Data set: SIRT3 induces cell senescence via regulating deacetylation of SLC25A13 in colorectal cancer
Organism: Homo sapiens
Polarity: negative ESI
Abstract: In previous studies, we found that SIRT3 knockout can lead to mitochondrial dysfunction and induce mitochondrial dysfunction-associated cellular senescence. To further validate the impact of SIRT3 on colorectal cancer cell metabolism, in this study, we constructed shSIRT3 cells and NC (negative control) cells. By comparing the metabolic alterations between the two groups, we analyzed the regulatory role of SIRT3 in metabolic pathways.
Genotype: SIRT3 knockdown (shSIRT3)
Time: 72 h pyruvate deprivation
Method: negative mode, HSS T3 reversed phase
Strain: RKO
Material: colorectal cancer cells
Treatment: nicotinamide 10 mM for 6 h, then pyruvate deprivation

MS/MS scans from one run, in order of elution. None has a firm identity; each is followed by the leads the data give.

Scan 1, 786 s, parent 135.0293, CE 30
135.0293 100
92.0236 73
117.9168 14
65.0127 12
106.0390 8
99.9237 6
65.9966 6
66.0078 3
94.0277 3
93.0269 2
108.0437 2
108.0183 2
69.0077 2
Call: Best ion formula, uncertain: C4H7O5-. The call may need more than this one scan. The spectrum may be mixed.

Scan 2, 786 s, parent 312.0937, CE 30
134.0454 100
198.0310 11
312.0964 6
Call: Composition C11H14N5O6-; not identified further. This scan alone may not settle the call. Estimated probability 0.97. The spectrum may be mixed.

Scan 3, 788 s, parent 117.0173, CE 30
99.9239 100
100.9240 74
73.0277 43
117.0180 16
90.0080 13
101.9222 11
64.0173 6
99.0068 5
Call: Likely inorganic or metal-containing ion. Estimated probability 0.80. The spectrum may be mixed.

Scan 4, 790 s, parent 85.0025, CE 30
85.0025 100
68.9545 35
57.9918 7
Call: Likely inorganic or metal-containing ion. This scan alone may not settle the call. Estimated probability 0.78. The spectrum may be mixed.

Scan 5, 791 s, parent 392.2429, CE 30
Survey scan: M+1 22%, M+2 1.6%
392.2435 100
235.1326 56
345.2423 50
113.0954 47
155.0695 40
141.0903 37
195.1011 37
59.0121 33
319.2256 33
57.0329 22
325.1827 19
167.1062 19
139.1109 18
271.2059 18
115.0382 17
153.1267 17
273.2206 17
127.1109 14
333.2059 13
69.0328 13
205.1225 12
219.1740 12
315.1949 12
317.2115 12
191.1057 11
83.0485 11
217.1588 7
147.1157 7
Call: Best ion formula, uncertain: C22H34NO5-. Estimated probability 0.69.
Fragment ions: 392.2435 = C22H34NO5- (precursor); 333.2059 = C20H29O4- (loss of C2H5NO); 319.2256 = C20H31O3- (loss of C2H3NO2); 315.1949 = C20H27O3- (loss of C2H7NO2); 273.2206 = C19H29O- (loss of C3H5NO4); 271.2059 = C19H27O- (loss of C3H7NO4); 235.1326 = C14H19O3- (loss of C8H15NO2); 219.1740 = C15H23O- (loss of C7H11NO4); 217.1588 = C15H21O- (loss of C7H13NO4); 205.1225 = C13H17O2- (loss of C9H17NO3); 195.1011 = C11H15O3- (loss of C11H19NO2); 191.1057 = C12H15O2-; 167.1062 = C10H15O2-; 155.0695 = C8H11O3-; 153.1267 = C10H17O-; 141.0903 = C8H13O2-

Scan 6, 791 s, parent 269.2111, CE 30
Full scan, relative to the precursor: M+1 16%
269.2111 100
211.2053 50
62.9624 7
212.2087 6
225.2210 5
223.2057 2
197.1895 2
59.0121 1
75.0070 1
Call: Tentatively 3-tridecyloxirane-2-carboxylic acid, CCCCCCCCCCCCCC1OC1C(=O)O or a related isomer (C16H30O3, [M-H]-). Estimated probability 0.59.
Fragment ions: 269.2111 = C16H29O3- (precursor); 225.2210 = C15H29O- (loss of CO2); 211.2053 = C14H27O- (loss of C2H2O2)
Structure candidates for C16H30O3 [M-H]-, most likely first: 3-tridecyloxirane-2-carboxylic acid, CCCCCCCCCCCCCC1OC1C(=O)O: 59%; tetradecyl 2-oxoacetate, CCCCCCCCCCCCCCOC(=O)C=O: 3%; none of these: 38%

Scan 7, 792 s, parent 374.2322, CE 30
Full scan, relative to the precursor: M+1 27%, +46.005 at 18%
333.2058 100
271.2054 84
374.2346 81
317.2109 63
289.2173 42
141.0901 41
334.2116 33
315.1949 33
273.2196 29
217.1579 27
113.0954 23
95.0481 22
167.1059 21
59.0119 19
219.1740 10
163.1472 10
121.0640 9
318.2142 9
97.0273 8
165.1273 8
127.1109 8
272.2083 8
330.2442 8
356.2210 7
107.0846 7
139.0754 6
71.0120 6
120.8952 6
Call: Formula candidates: C22H32NO4-, score 0.94. Top candidate: [M-H]- of C22H33NO4. If C22H32NO4-: fragment formulas: 356.2210 C22H30NO3-, 333.2058 C20H29O4-, 317.2109 C20H29O3-, 315.1949 C20H27O3-, 271.2054 C19H27O-, 219.1740 C15H23O-, 217.1579 C15H21O-, 167.1059 C10H15O2-, 165.1273 C11H17O-, 163.1472 C12H19-, 139.0754 C8H11O2-. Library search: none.

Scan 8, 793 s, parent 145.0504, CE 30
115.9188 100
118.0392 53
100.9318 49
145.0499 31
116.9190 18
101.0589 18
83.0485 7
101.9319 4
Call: Composition C6H9O4-; not identified further. Some main peaks are unassigned, so the spectrum may be mixed. The spectrum may be mixed.

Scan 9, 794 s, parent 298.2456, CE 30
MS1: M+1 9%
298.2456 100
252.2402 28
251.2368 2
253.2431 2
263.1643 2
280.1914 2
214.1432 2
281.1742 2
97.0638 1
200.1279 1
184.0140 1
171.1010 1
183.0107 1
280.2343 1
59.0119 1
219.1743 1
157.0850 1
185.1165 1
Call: Composition C18H33O3-; not identified further. What was isolated is the M+1 isotope of that ion.

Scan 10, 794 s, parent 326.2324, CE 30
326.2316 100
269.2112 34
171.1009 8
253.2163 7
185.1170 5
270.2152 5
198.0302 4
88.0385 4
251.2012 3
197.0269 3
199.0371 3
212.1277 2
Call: Best ion formula, uncertain: C18H32NO4-. Estimated probability 0.69. The spectrum may be mixed.
Fragment ions: 326.2316 = C18H32NO4- (precursor); 269.2112 = C16H29O3- (loss of C2H3NO); 253.2163 = C16H29O2- (loss of C2H3NO2); 212.1277 = C11H18NO3- (loss of C7H14O); 185.1170 = C10H17O3- (loss of C8H15NO); 171.1009 = C9H15O3- (loss of C9H17NO)

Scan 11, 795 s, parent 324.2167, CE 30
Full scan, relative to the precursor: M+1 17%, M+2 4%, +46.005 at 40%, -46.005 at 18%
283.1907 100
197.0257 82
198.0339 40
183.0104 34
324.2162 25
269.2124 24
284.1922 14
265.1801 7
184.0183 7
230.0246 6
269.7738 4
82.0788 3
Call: Composition C18H30NO4-; not identified further. Another ion of the same compound would help confirm this. Some main peaks are unassigned, so the spectrum may be mixed.

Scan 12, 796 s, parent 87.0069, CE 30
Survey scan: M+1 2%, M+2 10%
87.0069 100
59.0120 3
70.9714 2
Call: Likely inorganic or metal-containing ion. This scan alone may not settle the call. Estimated probability 0.78.

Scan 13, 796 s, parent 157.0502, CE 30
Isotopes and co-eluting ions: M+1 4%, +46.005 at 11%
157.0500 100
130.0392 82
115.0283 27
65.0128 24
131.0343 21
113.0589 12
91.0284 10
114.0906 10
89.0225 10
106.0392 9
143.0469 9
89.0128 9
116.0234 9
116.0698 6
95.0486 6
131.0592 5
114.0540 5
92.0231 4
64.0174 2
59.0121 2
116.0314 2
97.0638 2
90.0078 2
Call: Best ion formula, uncertain: C7H9O4-. The call may need more than this one scan.

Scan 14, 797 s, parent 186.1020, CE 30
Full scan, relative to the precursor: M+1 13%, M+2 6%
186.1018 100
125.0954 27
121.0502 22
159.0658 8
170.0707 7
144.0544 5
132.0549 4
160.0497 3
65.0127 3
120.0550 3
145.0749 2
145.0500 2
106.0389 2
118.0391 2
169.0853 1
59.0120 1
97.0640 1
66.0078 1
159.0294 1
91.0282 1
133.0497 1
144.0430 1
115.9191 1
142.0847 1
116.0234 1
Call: Mass differences fit C3H6 to 144.0544. Formula: undetermined. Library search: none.

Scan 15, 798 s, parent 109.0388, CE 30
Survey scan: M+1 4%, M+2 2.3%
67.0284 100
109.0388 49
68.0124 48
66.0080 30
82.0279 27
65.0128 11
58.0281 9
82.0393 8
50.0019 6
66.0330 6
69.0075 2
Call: Mass differences fit HCN to 82.0279, C2H2O to 67.0284. Formula: undetermined. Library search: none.

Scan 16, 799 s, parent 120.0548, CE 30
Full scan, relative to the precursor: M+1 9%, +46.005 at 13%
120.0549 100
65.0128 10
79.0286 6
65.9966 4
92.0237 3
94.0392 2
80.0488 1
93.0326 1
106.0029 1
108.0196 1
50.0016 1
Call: Mass differences fit C2H4 to 92.0237. Formula: undetermined. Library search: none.

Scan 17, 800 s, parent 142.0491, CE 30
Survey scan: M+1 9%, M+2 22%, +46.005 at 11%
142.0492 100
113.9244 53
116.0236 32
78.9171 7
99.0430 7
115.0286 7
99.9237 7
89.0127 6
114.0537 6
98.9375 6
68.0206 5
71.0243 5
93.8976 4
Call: Mass differences fit CO to 114.0537, HNCO to 99.0430. Formula: undetermined. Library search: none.

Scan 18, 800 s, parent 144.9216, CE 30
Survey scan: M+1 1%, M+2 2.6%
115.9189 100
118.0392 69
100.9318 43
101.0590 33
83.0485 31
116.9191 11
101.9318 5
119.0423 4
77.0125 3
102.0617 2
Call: Likely inorganic or metal-containing ion. This scan alone may not settle the call. Estimated probability 0.78.

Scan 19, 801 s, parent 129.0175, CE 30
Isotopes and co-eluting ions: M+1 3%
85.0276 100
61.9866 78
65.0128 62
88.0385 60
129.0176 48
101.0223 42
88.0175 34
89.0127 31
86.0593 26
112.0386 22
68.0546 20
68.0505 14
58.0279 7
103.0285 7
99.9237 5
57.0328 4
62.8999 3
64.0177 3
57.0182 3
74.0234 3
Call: Mass differences fit CO to 101.0223, CO2 to 85.0276. Formula: undetermined. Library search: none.
